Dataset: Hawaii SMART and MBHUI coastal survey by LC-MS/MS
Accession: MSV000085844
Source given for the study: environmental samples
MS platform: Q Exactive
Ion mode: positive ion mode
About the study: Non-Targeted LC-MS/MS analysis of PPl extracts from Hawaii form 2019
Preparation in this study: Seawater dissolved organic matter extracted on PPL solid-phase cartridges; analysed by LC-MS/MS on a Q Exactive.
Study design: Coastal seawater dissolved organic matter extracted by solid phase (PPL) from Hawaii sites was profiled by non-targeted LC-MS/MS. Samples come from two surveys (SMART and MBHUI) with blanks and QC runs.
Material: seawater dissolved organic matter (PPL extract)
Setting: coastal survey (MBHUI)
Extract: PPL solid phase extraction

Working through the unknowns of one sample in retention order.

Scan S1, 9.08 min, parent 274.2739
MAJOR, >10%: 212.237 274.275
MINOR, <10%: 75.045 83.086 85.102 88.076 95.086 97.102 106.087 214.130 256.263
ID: [M+H]+ of C16H35NO2; a weak lead is Lauryldiethanolamine, CCCCCCCCCCCCN(CCO)CCO or something close to it. Class: Organonitrogen compounds. Estimated probability 0.67.
Assigned peaks: 274.275 C16H36NO2+ (precursor); 212.237 C14H30N+; 106.087 C4H12NO2+; 97.102 C7H13+; 95.086 C7H11+; 88.076 C4H10NO+; 85.102 C6H13+; 83.086 C6H11+; 75.045 C3H7O2+
Ranked candidates for C16H35NO2 [M+H]+: Lauryldiethanolamine, CCCCCCCCCCCCN(CCO)CCO, p=0.67; something else, p=0.33

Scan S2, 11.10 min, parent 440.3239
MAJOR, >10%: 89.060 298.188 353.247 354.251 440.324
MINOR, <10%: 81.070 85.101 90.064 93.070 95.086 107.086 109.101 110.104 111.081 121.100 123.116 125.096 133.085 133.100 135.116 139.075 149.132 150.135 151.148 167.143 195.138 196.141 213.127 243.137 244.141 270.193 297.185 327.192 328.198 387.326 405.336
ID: Ion formula probably C29H43O3+. What was isolated is the M+1 isotope of that ion.

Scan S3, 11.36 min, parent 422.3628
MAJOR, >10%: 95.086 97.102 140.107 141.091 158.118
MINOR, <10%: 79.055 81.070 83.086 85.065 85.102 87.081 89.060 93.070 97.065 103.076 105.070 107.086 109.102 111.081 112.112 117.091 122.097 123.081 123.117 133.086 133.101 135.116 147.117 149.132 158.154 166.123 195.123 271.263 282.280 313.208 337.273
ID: C26H48NO3+; most likely C26H47NO3 as [M+H]+. No structure assigned. Estimated probability 0.82.
Assigned peaks: 158.154 C9H20NO+; 158.118 C8H16NO2+; 141.091 C8H13O2+; 140.107 C8H14NO+; 123.081 C8H11O+; 103.076 C5H11O2+; 97.102 C7H13+; 95.086 C7H11+; 93.070 C7H9+; 85.102 C6H13+; 83.086 C6H11+; 81.070 C6H9+

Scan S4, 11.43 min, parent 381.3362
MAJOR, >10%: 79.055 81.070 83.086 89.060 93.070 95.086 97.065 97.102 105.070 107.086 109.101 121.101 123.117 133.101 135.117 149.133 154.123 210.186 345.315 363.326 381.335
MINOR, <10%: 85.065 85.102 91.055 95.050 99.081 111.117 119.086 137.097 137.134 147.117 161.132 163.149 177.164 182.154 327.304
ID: Neutral losses: H2O to 363.326, 2 H2O to 345.315. Fragments with one fitting formula: 163.149 C12H19+, 154.123 C9H16NO+, 149.133 C11H17+, 147.117 C11H15+, 137.097 C9H13O+, 135.117 C10H15+, 133.101 C10H13+, 123.117 C9H15+, 121.101 C9H13+, 119.086 C9H11+, 111.117 C8H15+, 109.101 C8H13+, 107.086 C8H11+, 105.070 C8H9+, 99.081 C6H11O+, 97.102 C7H13+, 97.065 C6H9O+, 95.086 C7H11+, 95.050 C6H7O+, 93.070 C7H9+, 91.055 C7H7+, 89.060 C4H9O2+, 85.102 C6H13+, 85.065 C5H9O+, 83.086 C6H11+, 81.070 C6H9+, 79.055 C6H7+. Formula: undetermined. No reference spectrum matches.

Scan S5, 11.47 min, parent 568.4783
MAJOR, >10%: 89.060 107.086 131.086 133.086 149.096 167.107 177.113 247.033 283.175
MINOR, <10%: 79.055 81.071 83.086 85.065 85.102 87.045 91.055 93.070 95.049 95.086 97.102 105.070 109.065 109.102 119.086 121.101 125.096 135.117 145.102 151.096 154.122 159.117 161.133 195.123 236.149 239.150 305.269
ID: C30H66NO8+; most likely C30H62O8 as [M+NH4]+. No structure assigned. Estimated probability 0.71.
Assigned peaks: 283.175 C12H27O7+; 239.150 C10H23O6+; 167.107 C10H15O2+; 159.117 C12H15+; 149.096 C10H13O+; 131.086 C10H11+; 121.101 C9H13+; 109.102 C8H13+; 109.065 C7H9O+; 107.086 C8H11+; 105.070 C8H9+; 95.086 C7H11+; 93.070 C7H9+; 87.045 C4H7O2+; 85.065 C5H9O+; 81.071 C6H9+
Ranked candidates for C30H62O8 [M+NH4]+: CCCCCCCCCCCCCCCCOCCOCCOCCOCCOCCOCCOCCO, p=0.10; something else, p=0.90

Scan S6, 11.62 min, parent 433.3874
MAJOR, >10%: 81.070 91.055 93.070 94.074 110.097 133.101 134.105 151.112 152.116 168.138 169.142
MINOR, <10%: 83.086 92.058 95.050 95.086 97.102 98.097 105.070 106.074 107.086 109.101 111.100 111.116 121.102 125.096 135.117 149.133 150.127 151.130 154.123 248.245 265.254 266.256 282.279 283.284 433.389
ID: Ion formula probably C28H50NO2+. What was isolated is the M+1 isotope of that ion. Estimated probability 0.55.

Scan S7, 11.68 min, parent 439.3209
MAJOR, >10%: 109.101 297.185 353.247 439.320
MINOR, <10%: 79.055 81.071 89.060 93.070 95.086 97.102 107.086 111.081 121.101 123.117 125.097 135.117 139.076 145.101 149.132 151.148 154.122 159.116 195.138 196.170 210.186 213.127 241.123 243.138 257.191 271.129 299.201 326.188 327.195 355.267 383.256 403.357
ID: The ion is C29H43O3+.

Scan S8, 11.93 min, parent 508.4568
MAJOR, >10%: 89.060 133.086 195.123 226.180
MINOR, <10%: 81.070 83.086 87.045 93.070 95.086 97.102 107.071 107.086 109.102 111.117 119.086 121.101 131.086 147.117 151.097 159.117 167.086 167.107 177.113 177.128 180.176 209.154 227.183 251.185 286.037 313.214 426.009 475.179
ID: Ion formula probably C28H62NO6+. This spectrum alone may not be enough to confirm it. Estimated probability 0.75.
Assigned peaks: 226.180 C13H24NO2+; 195.123 C8H19O5+; 180.176 C12H22N+; 177.128 C12H17O+; 159.117 C12H15+; 151.097 C6H15O4+; 131.086 C10H11+; 121.101 C9H13+; 119.086 C9H11+; 111.117 C8H15+; 109.102 C8H13+; 107.086 C8H11+; 107.071 C4H11O3+; 97.102 C7H13+; 95.086 C7H11+; 93.070 C7H9+; 87.045 C4H7O2+; 83.086 C6H11+; 81.070 C6H9+
Ranked candidates for C28H58O6 [M+NH4]+: CCCCCCCCCCCCCOCC(C)OCC(C)OCC(C)OCC(C)OCC(C)O (in silico), p=0.11; something else, p=0.89

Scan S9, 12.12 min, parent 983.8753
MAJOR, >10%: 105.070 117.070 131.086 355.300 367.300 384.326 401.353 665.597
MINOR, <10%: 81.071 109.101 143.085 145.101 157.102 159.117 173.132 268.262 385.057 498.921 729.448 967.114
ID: Ion formula probably C62H115N2O6+. Another ion of the same compound would help confirm this. Estimated probability 0.51.
Assigned peaks: 384.326 C26H42NO+; 367.300 C26H39O+; 355.300 C25H39O+; 159.117 C12H15+; 157.102 C12H13+; 145.101 C11H13+; 143.085 C11H11+; 131.086 C10H11+; 117.070 C9H9+; 109.101 C8H13+; 105.070 C8H9+; 81.071 C6H9+
